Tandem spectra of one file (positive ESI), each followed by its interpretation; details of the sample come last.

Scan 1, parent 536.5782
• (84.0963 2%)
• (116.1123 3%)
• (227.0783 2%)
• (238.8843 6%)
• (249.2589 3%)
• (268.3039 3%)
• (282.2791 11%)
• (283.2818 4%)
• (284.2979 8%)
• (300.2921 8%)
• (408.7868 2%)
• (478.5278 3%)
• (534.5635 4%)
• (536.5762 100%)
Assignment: Best ion formula, uncertain: C36H74NO+. Retention time: 14.5 min.

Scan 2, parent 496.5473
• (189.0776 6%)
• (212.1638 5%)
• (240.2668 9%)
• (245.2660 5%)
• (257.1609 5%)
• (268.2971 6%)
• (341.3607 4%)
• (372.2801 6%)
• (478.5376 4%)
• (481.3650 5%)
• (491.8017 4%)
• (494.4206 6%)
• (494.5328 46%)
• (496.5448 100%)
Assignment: Best ion formula, uncertain: C33H70NO+. Retention time: 13.7 min.

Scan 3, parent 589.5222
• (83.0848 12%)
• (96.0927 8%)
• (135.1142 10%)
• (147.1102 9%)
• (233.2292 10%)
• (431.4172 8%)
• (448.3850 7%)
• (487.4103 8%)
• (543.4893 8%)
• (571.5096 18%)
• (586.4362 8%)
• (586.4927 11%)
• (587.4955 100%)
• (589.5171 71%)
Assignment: Best ion formula, uncertain: C38H69O4+. This scan alone may not settle the call. Retention time: 14.5 min.

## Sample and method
Source: Mus musculus
MS platform: maXis
Preparation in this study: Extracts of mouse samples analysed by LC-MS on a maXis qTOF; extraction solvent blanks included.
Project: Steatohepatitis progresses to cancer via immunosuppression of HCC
